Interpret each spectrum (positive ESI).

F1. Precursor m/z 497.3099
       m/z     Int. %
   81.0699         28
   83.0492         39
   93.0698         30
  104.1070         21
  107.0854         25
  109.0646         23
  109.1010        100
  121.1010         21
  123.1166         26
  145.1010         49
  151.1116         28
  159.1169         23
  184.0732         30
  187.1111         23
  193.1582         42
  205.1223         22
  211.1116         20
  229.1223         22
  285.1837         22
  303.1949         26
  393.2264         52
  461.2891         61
Fragments with one fitting formula: 159.1169 C12H15+, 151.1116 C10H15O+, 123.1166 C9H15+, 121.1010 C9H13+, 109.1010 C8H13+, 109.0646 C7H9O+, 107.0854 C8H11+, 104.1070 C5H14NO+, 93.0698 C7H9+, 83.0492 C5H7O+, 81.0699 C6H9+. Eluted at 10.3 min.

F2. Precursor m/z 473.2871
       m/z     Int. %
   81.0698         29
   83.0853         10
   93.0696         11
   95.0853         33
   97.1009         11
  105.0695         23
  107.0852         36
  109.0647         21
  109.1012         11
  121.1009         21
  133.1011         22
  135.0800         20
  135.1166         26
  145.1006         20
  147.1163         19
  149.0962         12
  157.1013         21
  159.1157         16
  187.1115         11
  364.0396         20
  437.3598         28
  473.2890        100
Fragments with one fitting formula: 157.1013 C12H13+, 149.0962 C10H13O+, 147.1163 C11H15+, 135.1166 C10H15+, 135.0800 C9H11O+, 133.1011 C10H13+, 121.1009 C9H13+, 109.1012 C8H13+, 109.0647 C7H9O+, 107.0852 C8H11+, 105.0695 C8H9+, 97.1009 C7H13+, 95.0853 C7H11+, 93.0696 C7H9+, 83.0853 C6H11+, 81.0698 C6H9+. Eluted at 10.3 min.

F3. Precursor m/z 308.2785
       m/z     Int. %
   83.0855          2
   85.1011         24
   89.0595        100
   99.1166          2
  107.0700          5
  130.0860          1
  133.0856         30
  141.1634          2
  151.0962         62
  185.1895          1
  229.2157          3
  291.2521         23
Fragments with one fitting formula: 107.0700 C4H11O3+, 89.0595 C4H9O2+, 85.1011 C6H13+. Eluted at 10.3 min.

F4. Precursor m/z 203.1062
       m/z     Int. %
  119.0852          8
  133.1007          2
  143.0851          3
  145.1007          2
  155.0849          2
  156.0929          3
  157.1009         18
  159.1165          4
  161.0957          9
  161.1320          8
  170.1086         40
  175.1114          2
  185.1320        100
Fragments with one fitting formula: 157.1009 C12H13+, 119.0852 C9H11+. Eluted at 10.4 min.

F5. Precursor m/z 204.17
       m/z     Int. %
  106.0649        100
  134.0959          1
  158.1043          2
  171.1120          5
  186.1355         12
No confident match or formula. Eluted at 10.4 min.

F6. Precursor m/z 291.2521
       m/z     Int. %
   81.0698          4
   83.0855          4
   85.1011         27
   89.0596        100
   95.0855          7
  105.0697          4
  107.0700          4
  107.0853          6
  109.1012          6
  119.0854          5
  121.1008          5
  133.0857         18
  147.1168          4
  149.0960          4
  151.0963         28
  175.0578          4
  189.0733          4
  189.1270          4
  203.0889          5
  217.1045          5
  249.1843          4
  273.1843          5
Fragments with one fitting formula: 133.0857 C6H13O3+, 89.0596 C4H9O2+, 85.1011 C6H13+. Eluted at 10.4 min.

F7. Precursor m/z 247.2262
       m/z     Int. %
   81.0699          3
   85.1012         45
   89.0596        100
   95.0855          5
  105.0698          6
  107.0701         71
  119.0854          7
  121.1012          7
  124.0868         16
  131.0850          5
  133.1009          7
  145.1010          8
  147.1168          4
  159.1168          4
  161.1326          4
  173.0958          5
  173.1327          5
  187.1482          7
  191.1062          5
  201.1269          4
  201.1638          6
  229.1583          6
Fragments with one fitting formula: 107.0701 C4H11O3+, 89.0596 C4H9O2+, 85.1012 C6H13+. Eluted at 10.4 min.

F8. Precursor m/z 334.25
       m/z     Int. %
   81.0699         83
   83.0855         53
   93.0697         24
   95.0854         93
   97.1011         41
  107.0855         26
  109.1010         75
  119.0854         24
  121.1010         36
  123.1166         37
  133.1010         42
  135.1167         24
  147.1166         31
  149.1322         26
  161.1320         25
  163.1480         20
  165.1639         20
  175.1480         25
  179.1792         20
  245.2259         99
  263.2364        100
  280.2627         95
Fragments with one fitting formula: 165.1639 C12H21+, 163.1480 C12H19+, 161.1320 C12H17+, 149.1322 C11H17+, 147.1166 C11H15+, 135.1167 C10H15+, 133.1010 C10H13+, 123.1166 C9H15+, 121.1010 C9H13+, 119.0854 C9H11+, 109.1010 C8H13+, 107.0855 C8H11+, 97.1011 C7H13+, 95.0854 C7H11+, 93.0697 C7H9+, 83.0855 C6H11+, 81.0699 C6H9+. Eluted at 10.4 min.

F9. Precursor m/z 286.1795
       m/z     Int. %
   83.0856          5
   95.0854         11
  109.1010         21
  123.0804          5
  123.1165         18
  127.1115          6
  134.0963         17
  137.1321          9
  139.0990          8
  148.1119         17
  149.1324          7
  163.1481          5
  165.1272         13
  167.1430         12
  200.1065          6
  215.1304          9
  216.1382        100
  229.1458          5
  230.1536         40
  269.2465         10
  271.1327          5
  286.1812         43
Fragments with one fitting formula: 167.1430 C11H19O+, 165.1272 C11H17O+, 163.1481 C12H19+, 149.1324 C11H17+, 148.1119 C10H14N+, 137.1321 C10H17+, 134.0963 C9H12N+, 127.1115 C8H15O+, 123.1165 C9H15+, 123.0804 C8H11O+, 109.1010 C8H13+, 95.0854 C7H11+, 83.0856 C6H11+. Eluted at 10.5 min.

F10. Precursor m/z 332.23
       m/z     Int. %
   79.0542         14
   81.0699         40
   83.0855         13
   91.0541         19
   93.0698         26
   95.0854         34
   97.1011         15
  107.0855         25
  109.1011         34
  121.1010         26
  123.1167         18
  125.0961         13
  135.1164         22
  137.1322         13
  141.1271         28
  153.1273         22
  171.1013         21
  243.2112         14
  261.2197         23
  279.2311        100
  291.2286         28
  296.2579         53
Fragments with one fitting formula: 153.1273 C10H17O+, 141.1271 C9H17O+, 137.1322 C10H17+, 135.1164 C10H15+, 125.0961 C8H13O+, 123.1167 C9H15+, 121.1010 C9H13+, 109.1011 C8H13+, 107.0855 C8H11+, 97.1011 C7H13+, 95.0854 C7H11+, 93.0698 C7H9+, 91.0541 C7H7+, 83.0855 C6H11+, 81.0699 C6H9+, 79.0542 C6H7+. Eluted at 10.5 min.

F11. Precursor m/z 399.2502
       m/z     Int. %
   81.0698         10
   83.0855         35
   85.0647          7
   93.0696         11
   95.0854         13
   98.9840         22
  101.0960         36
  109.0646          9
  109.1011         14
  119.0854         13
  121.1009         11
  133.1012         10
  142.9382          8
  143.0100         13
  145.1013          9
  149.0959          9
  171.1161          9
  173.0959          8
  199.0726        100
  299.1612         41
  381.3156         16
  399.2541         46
Fragments with one fitting formula: 171.1161 C13H15+, 149.0959 C10H13O+, 133.1012 C10H13+, 121.1009 C9H13+, 119.0854 C9H11+, 109.1011 C8H13+, 109.0646 C7H9O+, 101.0960 C6H13O+, 95.0854 C7H11+, 93.0696 C7H9+, 85.0647 C5H9O+, 83.0855 C6H11+, 81.0698 C6H9+. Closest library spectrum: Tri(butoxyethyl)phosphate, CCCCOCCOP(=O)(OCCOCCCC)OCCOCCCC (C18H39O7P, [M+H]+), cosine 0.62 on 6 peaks; too weak to name it. Eluted at 10.5 min.

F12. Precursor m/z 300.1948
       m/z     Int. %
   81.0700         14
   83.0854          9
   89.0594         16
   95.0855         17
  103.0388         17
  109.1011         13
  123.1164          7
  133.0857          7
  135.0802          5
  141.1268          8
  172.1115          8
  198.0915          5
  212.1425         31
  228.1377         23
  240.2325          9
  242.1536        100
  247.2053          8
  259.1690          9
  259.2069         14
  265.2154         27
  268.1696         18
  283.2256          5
Fragments with one fitting formula: 172.1115 C12H14N+, 123.1164 C9H15+, 109.1011 C8H13+, 95.0855 C7H11+, 89.0594 C4H9O2+, 83.0854 C6H11+, 81.0700 C6H9+. Eluted at 10.5 min.

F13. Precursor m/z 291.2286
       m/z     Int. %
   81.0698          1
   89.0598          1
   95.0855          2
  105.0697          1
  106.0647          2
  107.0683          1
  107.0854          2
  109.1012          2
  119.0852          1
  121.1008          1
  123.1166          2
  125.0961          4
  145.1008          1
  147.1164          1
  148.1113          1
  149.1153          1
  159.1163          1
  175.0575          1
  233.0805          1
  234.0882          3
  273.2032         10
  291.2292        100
Fragments with one fitting formula: 125.0961 C8H13O+, 123.1166 C9H15+, 109.1012 C8H13+, 95.0855 C7H11+, 89.0598 C4H9O2+, 81.0698 C6H9+. Eluted at 10.5 min.

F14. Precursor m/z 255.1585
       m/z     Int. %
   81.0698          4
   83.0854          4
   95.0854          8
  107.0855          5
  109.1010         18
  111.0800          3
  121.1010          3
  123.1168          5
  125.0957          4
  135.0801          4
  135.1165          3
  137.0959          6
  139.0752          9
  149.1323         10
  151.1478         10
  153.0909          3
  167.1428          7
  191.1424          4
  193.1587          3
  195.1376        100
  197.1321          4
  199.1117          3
Fragments with one fitting formula: 167.1428 C11H19O+, 151.1478 C11H19+, 149.1323 C11H17+, 137.0959 C9H13O+, 109.1010 C8H13+, 95.0854 C7H11+. Eluted at 10.5 min.

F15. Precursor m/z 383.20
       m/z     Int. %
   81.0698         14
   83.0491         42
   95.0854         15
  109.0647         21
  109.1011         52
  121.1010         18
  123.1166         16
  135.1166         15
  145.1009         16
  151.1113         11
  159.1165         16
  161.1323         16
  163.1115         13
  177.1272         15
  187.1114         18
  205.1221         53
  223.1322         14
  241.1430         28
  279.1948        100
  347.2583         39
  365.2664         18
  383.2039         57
Fragments with one fitting formula: 163.1115 C11H15O+, 161.1323 C12H17+, 159.1165 C12H15+, 151.1113 C10H15O+, 135.1166 C10H15+, 123.1166 C9H15+, 121.1010 C9H13+, 109.1011 C8H13+, 109.0647 C7H9O+, 95.0854 C7H11+, 83.0491 C5H7O+, 81.0698 C6H9+. Eluted at 10.5 min.
